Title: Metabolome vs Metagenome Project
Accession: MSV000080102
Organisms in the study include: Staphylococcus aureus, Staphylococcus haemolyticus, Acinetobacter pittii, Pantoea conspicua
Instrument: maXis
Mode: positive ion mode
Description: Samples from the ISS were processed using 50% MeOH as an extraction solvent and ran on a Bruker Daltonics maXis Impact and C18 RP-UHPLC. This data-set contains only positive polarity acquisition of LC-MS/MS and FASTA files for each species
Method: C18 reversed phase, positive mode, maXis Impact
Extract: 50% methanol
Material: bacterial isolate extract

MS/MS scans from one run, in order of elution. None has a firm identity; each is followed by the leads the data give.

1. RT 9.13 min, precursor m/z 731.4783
83.085,7 [C6H11+] 90.976,6 116.085,8 117.089,7 125.121,8
129.090,7 [C7H13O2+] 175.129,5 176.994,6 177.190,6 187.785,7
195.002,100 [C3H9NaO6P+] 195.111,6 207.101,5 [C12H15O3+] 309.868,6 329.233,9 [C18H33O5+]
357.105,6 409.255,6 [C21H38NaO6+] 455.284,7 464.051,6 526.341,6
537.486,23 538.489,6 539.484,6 545.694,9 549.131,6
577.478,6 [C34H66NaO5+] 589.388,6 [C31H58O8P+] 592.524,9 641.927,6 685.972,6
727.458,6 728.491,35 728.988,18 729.113,8 729.491,31
731.482,15 [precursor]
Assignment: Tentative composition C37H73NaO10P+.

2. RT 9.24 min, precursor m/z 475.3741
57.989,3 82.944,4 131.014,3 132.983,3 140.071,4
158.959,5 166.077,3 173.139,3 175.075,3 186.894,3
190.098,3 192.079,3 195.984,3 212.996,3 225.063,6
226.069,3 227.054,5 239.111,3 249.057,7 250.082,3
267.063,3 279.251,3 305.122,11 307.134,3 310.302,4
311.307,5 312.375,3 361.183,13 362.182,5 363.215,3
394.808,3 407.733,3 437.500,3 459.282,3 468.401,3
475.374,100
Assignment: By mass alone: 173.139 C7H17N4O+, 140.071 C7H10NO2+.

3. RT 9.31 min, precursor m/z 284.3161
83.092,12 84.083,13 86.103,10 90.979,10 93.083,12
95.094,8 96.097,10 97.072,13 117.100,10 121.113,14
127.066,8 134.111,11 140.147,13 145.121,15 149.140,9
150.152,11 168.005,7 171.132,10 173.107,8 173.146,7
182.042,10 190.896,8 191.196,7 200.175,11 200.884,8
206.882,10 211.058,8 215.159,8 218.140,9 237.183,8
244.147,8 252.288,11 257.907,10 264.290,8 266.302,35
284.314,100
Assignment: No confident match or formula.

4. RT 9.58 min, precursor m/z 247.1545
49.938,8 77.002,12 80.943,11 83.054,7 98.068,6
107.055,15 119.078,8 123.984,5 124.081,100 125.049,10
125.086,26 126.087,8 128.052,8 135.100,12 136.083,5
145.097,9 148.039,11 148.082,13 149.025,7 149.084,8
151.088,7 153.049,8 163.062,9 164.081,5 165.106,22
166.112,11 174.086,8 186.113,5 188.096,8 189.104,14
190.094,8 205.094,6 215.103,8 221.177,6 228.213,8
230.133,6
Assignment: Possibly a dimer of the ion at 124.081.

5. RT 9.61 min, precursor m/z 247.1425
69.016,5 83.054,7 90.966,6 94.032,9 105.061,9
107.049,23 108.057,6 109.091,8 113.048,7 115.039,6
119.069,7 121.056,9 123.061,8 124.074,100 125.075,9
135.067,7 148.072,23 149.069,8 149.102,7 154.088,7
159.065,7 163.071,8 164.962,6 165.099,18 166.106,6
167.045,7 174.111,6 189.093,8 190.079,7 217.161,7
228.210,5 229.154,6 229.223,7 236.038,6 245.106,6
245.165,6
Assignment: Possibly a dimer of the ion at 124.074. By mass alone: 107.049 C7H7O+.
